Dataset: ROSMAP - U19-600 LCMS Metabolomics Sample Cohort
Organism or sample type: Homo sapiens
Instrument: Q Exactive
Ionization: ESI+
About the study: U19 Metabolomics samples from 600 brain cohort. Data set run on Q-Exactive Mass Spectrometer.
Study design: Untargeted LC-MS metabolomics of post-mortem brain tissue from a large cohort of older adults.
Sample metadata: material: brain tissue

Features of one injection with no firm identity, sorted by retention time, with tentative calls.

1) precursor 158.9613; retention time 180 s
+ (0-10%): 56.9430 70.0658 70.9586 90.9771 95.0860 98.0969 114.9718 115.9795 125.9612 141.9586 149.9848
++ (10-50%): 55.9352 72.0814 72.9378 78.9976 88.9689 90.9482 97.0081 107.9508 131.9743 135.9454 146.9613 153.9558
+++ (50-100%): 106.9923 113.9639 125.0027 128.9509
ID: Reads as inorganic or metal-containing ion. Estimated probability 0.80.

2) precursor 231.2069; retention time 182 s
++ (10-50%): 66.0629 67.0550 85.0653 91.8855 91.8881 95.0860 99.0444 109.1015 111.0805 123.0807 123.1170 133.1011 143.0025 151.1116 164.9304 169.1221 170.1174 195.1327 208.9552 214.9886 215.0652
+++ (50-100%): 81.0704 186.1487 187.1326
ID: Losses from the precursor: C2H7N to 186.1487. Small ions: 123.1170 C9H15+, 109.1015 C8H13+, 95.0860 C7H11+, 85.0653 C5H9O+. No formula scored well. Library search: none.

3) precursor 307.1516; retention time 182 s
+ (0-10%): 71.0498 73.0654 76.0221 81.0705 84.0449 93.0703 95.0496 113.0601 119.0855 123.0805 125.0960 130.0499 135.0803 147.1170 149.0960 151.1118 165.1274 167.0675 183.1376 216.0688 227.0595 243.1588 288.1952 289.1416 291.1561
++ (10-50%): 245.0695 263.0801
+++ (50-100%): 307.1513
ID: Best ion formula, uncertain: C15H24NaO5+. This scan alone may not settle the call.

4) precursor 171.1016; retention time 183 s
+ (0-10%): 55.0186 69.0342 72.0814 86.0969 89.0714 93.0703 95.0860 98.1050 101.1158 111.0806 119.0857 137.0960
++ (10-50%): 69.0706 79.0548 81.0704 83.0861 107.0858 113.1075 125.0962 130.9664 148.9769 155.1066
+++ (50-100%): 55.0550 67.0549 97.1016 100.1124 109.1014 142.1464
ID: Losses from the precursor: CH2O2 to 125.0962, CH2O2 + H2O to 107.0858, C2H2O3 to 97.1016. Peaks explained: 109.1014 C8H13+, 97.1016 C7H13+, 55.0550 C4H7+. Ion C9H15O3+, likely [M+H]+ of C9H14O3; structure open. Estimated probability 0.80.

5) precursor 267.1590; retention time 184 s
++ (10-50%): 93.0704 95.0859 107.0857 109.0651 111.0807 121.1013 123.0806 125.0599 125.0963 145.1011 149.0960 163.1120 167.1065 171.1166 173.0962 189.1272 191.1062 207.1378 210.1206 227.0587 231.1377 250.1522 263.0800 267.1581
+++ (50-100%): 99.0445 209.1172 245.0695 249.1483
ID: Losses from the precursor: H2O to 249.1483, 2 H2O to 231.1377, C2H4O2 to 207.1378, C6H10O4 to 121.1013. Fragment formulas: 249.1483 C15H21O3+, 209.1172 C12H17O3+, 167.1065 C10H15O2+, 99.0445 C5H7O2+. Ion C15H23O4+, likely [M+H]+ of C15H22O4; structure open. Estimated probability 0.78.

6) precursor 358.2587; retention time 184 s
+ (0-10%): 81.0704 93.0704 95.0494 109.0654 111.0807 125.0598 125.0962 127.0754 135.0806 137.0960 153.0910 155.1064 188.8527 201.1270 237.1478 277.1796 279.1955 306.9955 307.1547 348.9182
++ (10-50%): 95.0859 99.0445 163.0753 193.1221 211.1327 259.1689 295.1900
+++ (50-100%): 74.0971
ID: Fragment formulas: 163.0753 C10H11O2+, 99.0445 C5H7O2+, 95.0859 C7H11+. Best ion formula, uncertain: C19H36NO5+. Estimated probability 0.74.

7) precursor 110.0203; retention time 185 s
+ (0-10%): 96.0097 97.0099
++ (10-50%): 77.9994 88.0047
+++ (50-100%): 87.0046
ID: Likely magnesium adduct ion: MgC2H4N3O+. This scan alone may not settle the call. Estimated probability 0.89.

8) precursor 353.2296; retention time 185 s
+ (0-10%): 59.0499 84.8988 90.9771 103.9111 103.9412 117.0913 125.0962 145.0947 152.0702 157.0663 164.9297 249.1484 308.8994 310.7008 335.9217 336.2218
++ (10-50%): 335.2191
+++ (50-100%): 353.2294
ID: Losses from the precursor: H2O to 335.2191. Best ion formula, uncertain: C18H34NaO5+. This scan alone may not settle the call.

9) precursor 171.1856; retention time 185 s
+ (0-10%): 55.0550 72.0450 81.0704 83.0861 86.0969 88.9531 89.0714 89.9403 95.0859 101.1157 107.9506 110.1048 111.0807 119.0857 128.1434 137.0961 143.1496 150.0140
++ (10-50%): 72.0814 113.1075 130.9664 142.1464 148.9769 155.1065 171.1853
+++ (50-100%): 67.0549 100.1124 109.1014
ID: Peaks explained: 113.1075 C6H13N2+, 100.1124 C6H14N+, 67.0549 C5H7+. Best ion formula, uncertain: C10H23N2+. Estimated probability 0.58.

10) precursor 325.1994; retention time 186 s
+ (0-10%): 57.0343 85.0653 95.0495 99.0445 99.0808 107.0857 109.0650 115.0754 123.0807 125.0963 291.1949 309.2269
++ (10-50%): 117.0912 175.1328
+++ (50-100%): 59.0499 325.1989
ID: Small ions: 125.0963 C8H13O+, 117.0912 C6H13O2+, 115.0754 C6H11O2+, 107.0857 C8H11+, 99.0445 C5H7O2+. No formula scored well. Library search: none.

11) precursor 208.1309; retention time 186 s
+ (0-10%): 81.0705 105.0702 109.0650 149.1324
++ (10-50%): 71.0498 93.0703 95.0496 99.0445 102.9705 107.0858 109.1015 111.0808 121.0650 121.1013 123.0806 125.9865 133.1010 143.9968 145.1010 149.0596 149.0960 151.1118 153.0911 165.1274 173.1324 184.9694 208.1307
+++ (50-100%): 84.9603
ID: Small ions: 111.0808 C7H11O+, 109.1015 C8H13+, 99.0445 C5H7O2+, 81.0705 C6H9+. No formula scored well. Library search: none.

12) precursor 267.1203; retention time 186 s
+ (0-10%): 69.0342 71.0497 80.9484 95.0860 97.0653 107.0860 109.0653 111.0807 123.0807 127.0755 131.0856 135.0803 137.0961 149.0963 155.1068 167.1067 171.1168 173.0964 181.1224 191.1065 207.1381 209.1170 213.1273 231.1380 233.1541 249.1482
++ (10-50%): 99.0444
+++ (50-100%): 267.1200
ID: Fragments: 123.0807 C8H11O+, 109.0653 C7H9O+, 99.0444 C5H7O2+, 69.0342 C4H5O+. Best ion formula, uncertain: C12H20NaO5+. Estimated probability 0.56.

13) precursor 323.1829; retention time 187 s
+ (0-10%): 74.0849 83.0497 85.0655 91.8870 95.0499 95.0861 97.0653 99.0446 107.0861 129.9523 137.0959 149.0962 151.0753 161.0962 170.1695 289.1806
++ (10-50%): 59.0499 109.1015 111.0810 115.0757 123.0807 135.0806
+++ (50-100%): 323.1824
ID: Best ion formula, uncertain: C16H28NaO5+. Another ion of the same compound would help confirm this. Estimated probability 0.71.

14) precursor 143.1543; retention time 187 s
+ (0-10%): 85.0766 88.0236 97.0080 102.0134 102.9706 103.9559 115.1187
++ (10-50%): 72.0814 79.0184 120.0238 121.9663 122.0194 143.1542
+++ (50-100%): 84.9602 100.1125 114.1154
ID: Peaks explained: 100.1125 C6H14N+, 85.0766 C4H9N2+, 72.0814 C4H10N+. Ion C8H19N2+, likely [M+H]+ of C8H18N2; structure open. Estimated probability 0.73.

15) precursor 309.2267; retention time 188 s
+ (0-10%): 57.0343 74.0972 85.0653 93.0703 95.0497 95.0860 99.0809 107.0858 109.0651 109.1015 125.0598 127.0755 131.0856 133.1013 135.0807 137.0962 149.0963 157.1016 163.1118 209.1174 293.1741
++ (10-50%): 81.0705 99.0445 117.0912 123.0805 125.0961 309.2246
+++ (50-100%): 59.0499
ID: Ion C15H33O6+, likely [M+H]+ of C15H32O6; structure open. Estimated probability 0.73.
Chance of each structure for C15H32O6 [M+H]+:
PPG (5), CC(O)COC(C)COC(C)COC(C)COC(C)CO (0.22)
2-[2-(2-hydroxypropoxy)propoxy]-7-methyloctane-1,5,7-triol, CC(O)COC(C)COC(CO)CCC(O)CC(C)(C)O (0.05)
2-[2,2-bis(2-hydroxypropoxymethyl)butoxy]propan-1-ol, CCC(COCC(C)O)(COCC(C)O)COC(C)CO (0.04)
CC(O)COC(C)COCC(C)OCC(C)OCC(C)O (0.04)
not listed (0.65)

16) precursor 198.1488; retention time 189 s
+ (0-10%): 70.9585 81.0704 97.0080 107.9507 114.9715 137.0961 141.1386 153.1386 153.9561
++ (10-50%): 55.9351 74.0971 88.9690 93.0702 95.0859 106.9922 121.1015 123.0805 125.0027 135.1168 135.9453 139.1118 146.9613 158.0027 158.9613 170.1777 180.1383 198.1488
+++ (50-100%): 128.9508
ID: Losses from the precursor: H2O to 180.1383. Best ion formula, uncertain: C11H20NO2+. This scan alone may not settle the call. Much of the strong signal is not assigned to this ion.

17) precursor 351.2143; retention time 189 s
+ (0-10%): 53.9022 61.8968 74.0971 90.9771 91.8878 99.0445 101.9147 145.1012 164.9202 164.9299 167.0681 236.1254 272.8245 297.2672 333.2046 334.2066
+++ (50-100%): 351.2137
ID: Losses from the precursor: H2O to 333.2046. Best ion formula, uncertain: C18H32NaO5+. This scan alone may not settle the call.

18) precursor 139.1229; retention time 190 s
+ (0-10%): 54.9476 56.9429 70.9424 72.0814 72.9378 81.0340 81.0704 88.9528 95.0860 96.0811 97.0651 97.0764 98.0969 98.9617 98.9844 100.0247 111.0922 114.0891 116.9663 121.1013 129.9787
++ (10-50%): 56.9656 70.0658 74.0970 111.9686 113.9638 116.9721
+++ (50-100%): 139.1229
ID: Losses from the precursor: C2H4 to 111.0922. Best ion formula, uncertain: C8H15N2+. The call may need more than this one scan.

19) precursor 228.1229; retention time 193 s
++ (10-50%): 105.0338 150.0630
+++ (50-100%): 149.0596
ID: Fragment formulas: 149.0596 C9H9O2+, 105.0338 C7H5O+. Likely 2-(2-Hydroxyethoxy)ethyl benzoate, O=C(OCCOCCO)c1ccccc1 (C11H14O4, [M+NH4]+). Likely class: Benzene and substituted derivatives. Estimated probability 0.82.
Chance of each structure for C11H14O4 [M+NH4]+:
2-(2-Hydroxyethoxy)ethyl benzoate, O=C(OCCOCCO)c1ccccc1 (0.82)
not listed (0.18)
